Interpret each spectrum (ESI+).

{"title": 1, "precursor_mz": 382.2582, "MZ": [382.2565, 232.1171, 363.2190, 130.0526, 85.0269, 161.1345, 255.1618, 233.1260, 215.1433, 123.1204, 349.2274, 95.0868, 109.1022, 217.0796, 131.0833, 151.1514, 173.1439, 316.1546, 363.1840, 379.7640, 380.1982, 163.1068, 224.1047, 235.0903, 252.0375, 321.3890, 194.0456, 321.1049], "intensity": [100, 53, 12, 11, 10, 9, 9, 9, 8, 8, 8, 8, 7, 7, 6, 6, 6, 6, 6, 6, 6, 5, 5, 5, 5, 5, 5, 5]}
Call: Best ion formula, uncertain: C21H36NO5+. A better scan would help confirm this. Observed at 5.2 min.

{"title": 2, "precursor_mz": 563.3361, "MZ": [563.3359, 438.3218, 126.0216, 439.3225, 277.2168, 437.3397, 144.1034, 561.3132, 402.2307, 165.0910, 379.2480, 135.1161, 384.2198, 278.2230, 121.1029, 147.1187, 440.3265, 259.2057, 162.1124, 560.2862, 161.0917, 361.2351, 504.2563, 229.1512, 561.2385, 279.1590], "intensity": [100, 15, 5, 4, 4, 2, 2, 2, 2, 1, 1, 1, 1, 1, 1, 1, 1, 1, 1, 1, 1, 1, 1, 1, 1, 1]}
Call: Best ion formula, uncertain: C27H51N2O8S+. Confidence 0.72. Observed at 5.1 min.
Fragment ions: 126.0216 C2H8NO3S+; 135.1161 C10H15+; 144.1034 C7H14NO2+; 147.1187 C8H19S+; 161.0917 C6H13N2O3+; 162.1124 C7H16NO3+; 165.0910 C10H13O2+; 259.2057 C18H27O+; 361.2351 C17H33N2O6+; 384.2198 C20H34NO4S+; 402.2307 C20H36NO5S+; 563.3359 C27H51N2O8S+ (precursor)
Possible structures for C27H50N2O8S [M+H]+ (probability): 0.18 C[N+](C)(C)CC(CC(=O)[O-])OC(=O)CCCCCCCC=CCCCCCCCC(=O)NCCS(=O)(=O)O (in silico); 0.82 not listed

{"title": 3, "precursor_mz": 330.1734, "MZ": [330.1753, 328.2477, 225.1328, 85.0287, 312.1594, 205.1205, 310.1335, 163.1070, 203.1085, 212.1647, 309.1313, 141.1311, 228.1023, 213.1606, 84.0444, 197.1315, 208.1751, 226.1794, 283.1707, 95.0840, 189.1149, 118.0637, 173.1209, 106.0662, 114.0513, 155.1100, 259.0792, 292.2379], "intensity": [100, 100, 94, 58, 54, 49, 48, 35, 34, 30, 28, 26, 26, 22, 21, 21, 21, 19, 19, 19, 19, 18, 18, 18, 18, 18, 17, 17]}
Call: Best ion formula, uncertain: C16H28NO4S+. A better scan would help confirm this. Observed at 5.2 min.

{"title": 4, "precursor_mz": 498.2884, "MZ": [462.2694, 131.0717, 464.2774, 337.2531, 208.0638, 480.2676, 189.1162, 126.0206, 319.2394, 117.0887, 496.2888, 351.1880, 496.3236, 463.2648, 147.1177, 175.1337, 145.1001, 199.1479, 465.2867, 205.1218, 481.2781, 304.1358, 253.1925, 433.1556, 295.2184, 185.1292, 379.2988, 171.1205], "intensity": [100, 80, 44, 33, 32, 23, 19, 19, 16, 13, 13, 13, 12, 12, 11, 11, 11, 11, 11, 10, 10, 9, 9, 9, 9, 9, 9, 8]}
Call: Likely Taurocholic acid, CC(CCC(=O)NCCS(=O)(=O)O)C1CCC2C3C(O)CC4CC(O)CCC4(C)C3CC(O)C12C or a close isomer (C26H45NO7S, [M+H-H2O]+). Confidence 0.73. Observed at 5.2 min.
Fragment ions: 126.0206 C2H8NO3S+; 131.0717 C6H11O3+; 145.1001 C11H13+; 147.1177 C11H15+; 171.1205 C10H19S+; 175.1337 C9H19O3+; 199.1479 C15H19+; 205.1218 C13H17O2+; 208.0638 C7H14NO4S+; 253.1925 C19H25+; 319.2394 C24H31+; 379.2988 C24H43OS+; 462.2694 C26H40NO4S+

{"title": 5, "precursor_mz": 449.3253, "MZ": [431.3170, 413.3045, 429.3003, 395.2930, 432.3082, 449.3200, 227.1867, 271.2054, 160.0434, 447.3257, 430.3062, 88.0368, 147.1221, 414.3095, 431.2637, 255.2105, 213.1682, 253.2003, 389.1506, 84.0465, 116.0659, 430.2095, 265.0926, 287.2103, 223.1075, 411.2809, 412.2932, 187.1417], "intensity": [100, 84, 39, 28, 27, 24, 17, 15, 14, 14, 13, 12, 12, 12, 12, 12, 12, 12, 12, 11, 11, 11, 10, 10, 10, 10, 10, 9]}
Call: Best ion formula, uncertain: C27H45O5+. Observed at 5.1 min.

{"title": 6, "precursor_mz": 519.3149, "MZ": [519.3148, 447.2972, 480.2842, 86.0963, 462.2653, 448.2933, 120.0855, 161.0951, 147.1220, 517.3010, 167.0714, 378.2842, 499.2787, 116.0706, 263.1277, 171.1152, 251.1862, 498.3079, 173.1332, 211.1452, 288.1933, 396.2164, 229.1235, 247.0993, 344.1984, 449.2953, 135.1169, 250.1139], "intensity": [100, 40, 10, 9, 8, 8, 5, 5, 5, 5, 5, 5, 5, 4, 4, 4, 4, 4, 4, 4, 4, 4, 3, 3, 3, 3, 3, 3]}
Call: By mass alone: 116.0706 C5H10NO2+, 86.0963 C5H12N+. Possible markers: 86.0963 (leucine or isoleucine immonium). No confident formula. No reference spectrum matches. Observed at 5.2 min.

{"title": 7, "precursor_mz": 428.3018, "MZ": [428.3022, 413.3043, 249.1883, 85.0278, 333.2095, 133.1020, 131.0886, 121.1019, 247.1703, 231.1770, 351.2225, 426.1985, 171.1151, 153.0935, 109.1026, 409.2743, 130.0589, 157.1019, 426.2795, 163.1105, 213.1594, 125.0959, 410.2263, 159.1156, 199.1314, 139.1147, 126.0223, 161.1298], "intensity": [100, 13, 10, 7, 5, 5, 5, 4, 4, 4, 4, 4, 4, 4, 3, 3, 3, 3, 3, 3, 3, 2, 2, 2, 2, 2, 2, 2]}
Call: Best ion formula, uncertain: C23H42NO6+. A better scan would help confirm this. Observed at 5.2 min.

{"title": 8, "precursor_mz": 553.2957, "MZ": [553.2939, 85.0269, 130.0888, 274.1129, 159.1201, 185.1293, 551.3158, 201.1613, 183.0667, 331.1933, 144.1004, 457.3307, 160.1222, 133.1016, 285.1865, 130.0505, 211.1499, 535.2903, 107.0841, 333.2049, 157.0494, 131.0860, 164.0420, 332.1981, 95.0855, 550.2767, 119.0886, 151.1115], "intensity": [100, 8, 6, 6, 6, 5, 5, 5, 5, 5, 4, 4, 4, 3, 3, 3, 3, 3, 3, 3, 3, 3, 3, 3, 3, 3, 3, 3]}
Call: By mass alone: 133.1016 C10H13+, 131.0860 C10H11+. No confident formula. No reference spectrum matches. Observed at 5.2 min.

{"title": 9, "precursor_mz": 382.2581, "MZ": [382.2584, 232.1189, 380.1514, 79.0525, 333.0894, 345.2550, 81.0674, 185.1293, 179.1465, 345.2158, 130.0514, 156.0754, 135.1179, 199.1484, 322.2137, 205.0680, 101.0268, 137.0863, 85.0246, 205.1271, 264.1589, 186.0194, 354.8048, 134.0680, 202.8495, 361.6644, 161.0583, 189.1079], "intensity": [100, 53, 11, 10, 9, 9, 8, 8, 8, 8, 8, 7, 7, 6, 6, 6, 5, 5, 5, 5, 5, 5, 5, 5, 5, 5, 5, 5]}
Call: Best ion formula, uncertain: C21H36NO5+. A better scan would help confirm this. Confidence 0.81. Observed at 5.3 min.
Fragment ions: 79.0525 C6H7+; 130.0514 C5H8NO3+; 135.1179 C10H15+; 161.0583 C10H9O2+; 199.1484 C15H19+; 232.1189 C10H18NO5+; 264.1589 C15H22NO3+; 382.2584 C21H36NO5+ (precursor)
Possible structures for C21H32O5 [M+NH4]+ (probability): 0.06 COC(=O)C1(C)CCCC2(C)C3CC4OOC3(C=C4C(C)(C)O)CCC12; 0.06 C=C1CCC2C(C)(CO)C(O)CCC2(C)C1CC=C1C(=O)OCC1OC; 0.03 C=C1CCC2C(C)(CO)C(O)CCC2(C)C1CC(OC)C1=CCOC1=O; 0.85 not listed

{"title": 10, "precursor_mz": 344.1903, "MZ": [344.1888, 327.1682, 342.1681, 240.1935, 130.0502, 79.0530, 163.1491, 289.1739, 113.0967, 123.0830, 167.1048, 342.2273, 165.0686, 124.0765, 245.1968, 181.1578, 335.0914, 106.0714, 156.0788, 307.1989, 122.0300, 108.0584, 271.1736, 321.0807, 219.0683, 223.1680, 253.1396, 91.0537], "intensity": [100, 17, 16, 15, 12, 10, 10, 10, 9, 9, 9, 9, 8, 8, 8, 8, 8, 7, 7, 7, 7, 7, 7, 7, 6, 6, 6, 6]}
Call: Best ion formula, uncertain: C17H30NO4S+. A better scan would help confirm this. Confidence 0.78. Observed at 5.2 min.
Fragment ions: 79.0530 C6H7+; 91.0537 C7H7+; 113.0967 C7H13O+; 124.0765 C7H10NO+; 130.0502 C5H8NO3+; 163.1491 C12H19+; 165.0686 C13H9+; 167.1048 C10H15O2+; 181.1578 C12H21O+; 219.0683 C9H15O4S+; 223.1680 C14H23O2+; 240.1935 C14H26NO2+; 271.1736 C15H27O2S+; 344.1888 C17H30NO4S+ (precursor)

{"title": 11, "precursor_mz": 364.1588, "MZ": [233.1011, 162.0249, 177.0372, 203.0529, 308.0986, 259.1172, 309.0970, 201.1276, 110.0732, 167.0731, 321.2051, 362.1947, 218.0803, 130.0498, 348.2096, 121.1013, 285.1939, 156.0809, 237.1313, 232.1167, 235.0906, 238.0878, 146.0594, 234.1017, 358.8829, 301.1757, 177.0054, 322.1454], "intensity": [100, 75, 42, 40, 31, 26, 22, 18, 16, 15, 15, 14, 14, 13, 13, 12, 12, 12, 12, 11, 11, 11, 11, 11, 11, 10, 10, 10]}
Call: Best ion formula, uncertain: C17H27NNaO4S+. This ion alone may not settle the call. Confidence 0.55. Observed at 5.1 min.
Fragment ions: 121.1013 C9H13+; 130.0498 C5H8NO3+; 146.0594 C9H8NO+; 167.0731 C6H15O3S+; 177.0372 C10H9OS+; 201.1276 C14H17O+; 232.1167 C14H18NS+; 233.1011 C14H17OS+; 237.1313 C14H21OS+; 301.1757 C17H26NaO3+; 322.1454 C15H25NNaO3S+

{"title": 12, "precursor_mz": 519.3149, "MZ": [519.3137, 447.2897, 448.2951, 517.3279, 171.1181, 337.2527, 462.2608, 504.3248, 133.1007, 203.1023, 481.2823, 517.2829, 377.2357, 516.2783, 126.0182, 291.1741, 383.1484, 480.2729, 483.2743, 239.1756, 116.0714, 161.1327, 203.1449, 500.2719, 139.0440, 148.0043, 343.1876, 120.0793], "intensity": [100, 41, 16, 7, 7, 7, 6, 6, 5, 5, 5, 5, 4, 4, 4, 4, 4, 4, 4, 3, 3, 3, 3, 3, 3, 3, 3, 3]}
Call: By mass alone: 161.1327 C12H17+, 116.0714 C5H10NO2+. No confident formula. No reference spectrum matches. Observed at 5.2 min.

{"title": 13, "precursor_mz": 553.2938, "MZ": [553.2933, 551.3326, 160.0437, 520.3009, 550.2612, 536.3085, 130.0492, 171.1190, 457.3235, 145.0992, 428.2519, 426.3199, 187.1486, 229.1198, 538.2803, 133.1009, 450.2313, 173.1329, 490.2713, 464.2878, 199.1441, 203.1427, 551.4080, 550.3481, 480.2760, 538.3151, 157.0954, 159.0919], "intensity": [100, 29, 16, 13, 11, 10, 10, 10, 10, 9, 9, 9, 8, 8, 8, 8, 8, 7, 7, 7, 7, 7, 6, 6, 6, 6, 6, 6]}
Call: By mass alone: 173.1329 C13H17+. No confident formula. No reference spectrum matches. Observed at 5.1 min.

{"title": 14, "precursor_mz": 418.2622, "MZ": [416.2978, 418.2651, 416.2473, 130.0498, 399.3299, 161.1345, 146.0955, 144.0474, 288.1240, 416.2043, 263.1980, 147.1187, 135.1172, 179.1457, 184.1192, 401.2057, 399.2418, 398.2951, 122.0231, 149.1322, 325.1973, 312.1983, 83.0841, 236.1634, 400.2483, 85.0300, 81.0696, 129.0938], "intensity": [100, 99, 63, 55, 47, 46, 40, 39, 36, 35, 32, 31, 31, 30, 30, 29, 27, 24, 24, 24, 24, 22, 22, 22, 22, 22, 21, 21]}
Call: Best ion formula, uncertain: C21H40NO5S+. A better scan would help confirm this. Confidence 0.78. Observed at 5.2 min.
Fragment ions: 81.0696 C6H9+; 83.0841 C6H11+; 85.0300 C4H5O2+; 122.0231 C6H4NO2+; 130.0498 C5H8NO3+; 135.1172 C10H15+; 144.0474 C6H10NOS+; 146.0955 C10H12N+; 147.1187 C8H19S+; 149.1322 C11H17+; 161.1345 C9H21S+; 236.1634 C14H22NO2+; 263.1980 C17H27O2+; 288.1240 C13H22NO4S+; 312.1983 C17H30NO2S+; 325.1973 C18H29O5+; 400.2483 C21H38NO4S+; 418.2651 C21H40NO5S+ (precursor)

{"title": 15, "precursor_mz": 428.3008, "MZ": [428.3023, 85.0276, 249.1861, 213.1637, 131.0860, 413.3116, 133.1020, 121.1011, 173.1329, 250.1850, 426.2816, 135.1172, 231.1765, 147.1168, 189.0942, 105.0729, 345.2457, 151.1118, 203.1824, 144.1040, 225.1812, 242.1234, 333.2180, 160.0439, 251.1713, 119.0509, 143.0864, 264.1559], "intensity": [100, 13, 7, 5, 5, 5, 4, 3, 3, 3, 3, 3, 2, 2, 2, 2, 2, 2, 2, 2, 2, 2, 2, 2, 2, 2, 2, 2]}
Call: Best ion formula, uncertain: C23H42NO6+. A better scan would help confirm this. Confidence 0.84. Observed at 5.2 min.
Fragment ions: 85.0276 C4H5O2+; 121.1011 C9H13+; 131.0860 C10H11+; 133.1020 C10H13+; 135.1172 C10H15+; 143.0864 C11H11+; 147.1168 C11H15+; 151.1118 C10H15O+; 173.1329 C13H17+; 213.1637 C16H21+; 231.1765 C16H23O+; 249.1861 C16H25O2+; 345.2457 C22H33O3+; 428.3023 C23H42NO6+ (precursor)

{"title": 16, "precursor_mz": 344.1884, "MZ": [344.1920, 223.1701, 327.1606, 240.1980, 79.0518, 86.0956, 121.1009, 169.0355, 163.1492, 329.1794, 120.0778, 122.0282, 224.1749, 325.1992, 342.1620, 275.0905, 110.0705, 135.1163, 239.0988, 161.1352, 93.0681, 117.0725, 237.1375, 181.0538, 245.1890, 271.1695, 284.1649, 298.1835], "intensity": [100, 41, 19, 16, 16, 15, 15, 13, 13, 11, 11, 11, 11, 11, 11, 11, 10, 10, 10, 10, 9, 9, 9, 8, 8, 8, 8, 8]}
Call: Best ion formula, uncertain: C17H30NO4S+. A better scan would help confirm this. Confidence 0.79. Observed at 5.3 min.
Fragment ions: 86.0956 C5H12N+; 93.0681 C7H9+; 117.0725 C6H13S+; 121.1009 C9H13+; 122.0282 C3H8NO2S+; 135.1163 C10H15+; 161.1352 C9H21S+; 163.1492 C12H19+; 181.0538 C6H13O4S+; 223.1701 C14H23O2+; 240.1980 C14H26NO2+; 245.1890 C17H25O+; 284.1649 C15H26NO2S+; 298.1835 C16H28NO2S+; 327.1606 C17H27O4S+; 344.1920 C17H30NO4S+ (precursor)

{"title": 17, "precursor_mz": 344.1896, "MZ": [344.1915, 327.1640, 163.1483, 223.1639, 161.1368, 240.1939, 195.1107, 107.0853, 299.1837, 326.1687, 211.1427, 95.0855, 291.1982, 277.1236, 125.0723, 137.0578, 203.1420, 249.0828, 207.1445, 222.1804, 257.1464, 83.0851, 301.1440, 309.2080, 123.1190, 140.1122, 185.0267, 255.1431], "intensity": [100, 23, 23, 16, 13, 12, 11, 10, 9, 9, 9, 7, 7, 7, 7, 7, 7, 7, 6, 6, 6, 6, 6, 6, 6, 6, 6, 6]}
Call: Best ion formula, uncertain: C17H30NO4S+. A better scan would help confirm this. Confidence 0.78. Observed at 5.2 min.
Fragment ions: 83.0851 C6H11+; 95.0855 C7H11+; 107.0853 C8H11+; 161.1368 C9H21S+; 163.1483 C12H19+; 185.0267 C8H9O3S+; 203.1420 C14H19O+; 240.1939 C14H26NO2+; 255.1431 C14H23O2S+; 277.1236 C16H21O2S+; 301.1440 C15H25O4S+; 327.1640 C17H27O4S+; 344.1915 C17H30NO4S+ (precursor)

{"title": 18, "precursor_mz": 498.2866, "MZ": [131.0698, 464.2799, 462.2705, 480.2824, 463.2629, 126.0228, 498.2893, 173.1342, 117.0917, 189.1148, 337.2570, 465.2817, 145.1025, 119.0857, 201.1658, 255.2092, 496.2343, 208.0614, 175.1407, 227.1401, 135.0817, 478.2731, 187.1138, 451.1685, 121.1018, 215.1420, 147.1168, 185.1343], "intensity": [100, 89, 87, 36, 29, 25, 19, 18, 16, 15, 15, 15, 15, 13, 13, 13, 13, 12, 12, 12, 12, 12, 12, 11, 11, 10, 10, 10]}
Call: Likely Taurocholic acid, CC(CCC(=O)NCCS(=O)(=O)O)C1CCC2C3C(O)CC4CC(O)CCC4(C)C3CC(O)C12C or a close isomer (C26H45NO7S, [M+H-H2O]+). A better scan would help confirm this. Confidence 0.87. Observed at 5.2 min.
Fragment ions: 117.0917 C6H13O2+; 119.0857 C9H11+; 121.1018 C9H13+; 126.0228 C2H8NO3S+; 131.0698 C6H11O3+; 135.0817 C9H11O+; 145.1025 C11H13+; 147.1168 C11H15+; 187.1138 C10H19OS+; 215.1420 C15H19O+; 255.2092 C19H27+; 462.2705 C26H40NO4S+; 480.2824 C26H42NO5S+; 498.2893 C26H44NO6S+ (precursor)
Possible structures (probability): 0.40 Taurocholic acid, CC(CCC(=O)NCCS(=O)(=O)O)C1CCC2C3C(O)CC4CC(O)CCC4(C)C3CC(O)C12C as [M+H-H2O]+; 0.04 CC(CCC(=O)NCCS(=O)(=O)O)C1CCC2C3=CCC4CC(O)CCC4(C)C3CC(O)C21C as [M+H]+ (in silico); 0.03 taurohyocholic acid, CC(CCC(=O)NCCS(=O)(=O)O)C1CCC2C3C(O)C(O)C4CC(O)CCC4(C)C3CCC12C as [M+H-H2O]+; 0.53 not listed

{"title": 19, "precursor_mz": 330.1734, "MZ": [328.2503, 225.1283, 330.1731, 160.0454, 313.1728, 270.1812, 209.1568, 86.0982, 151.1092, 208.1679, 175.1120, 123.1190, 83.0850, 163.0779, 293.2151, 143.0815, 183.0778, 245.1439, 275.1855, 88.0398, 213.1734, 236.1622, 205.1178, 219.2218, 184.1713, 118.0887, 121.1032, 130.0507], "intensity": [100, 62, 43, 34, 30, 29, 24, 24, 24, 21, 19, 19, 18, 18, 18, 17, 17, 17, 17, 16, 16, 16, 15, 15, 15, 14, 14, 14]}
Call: Ion formula C16H28NO4S+; adduct and structure open. A better scan would help confirm this. Observed at 5.2 min.

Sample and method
Sample origin: Mus musculus
Instrument: maXis
Preparation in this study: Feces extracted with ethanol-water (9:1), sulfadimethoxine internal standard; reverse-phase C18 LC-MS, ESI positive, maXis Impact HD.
Run details: material: feces; health: NASH, obesity, HCC,CD8KO, ABX; genotype: Cd8a knockout; extract: ethanol-water (9:1); method: reverse phase C18, ESI positive, maXis Impact HD; antibiotics: ampicillin, vancomycin, neomycin, metronidazole; strain: C57Bl/6; time: 11 months; treatment: high-fat diet
Study: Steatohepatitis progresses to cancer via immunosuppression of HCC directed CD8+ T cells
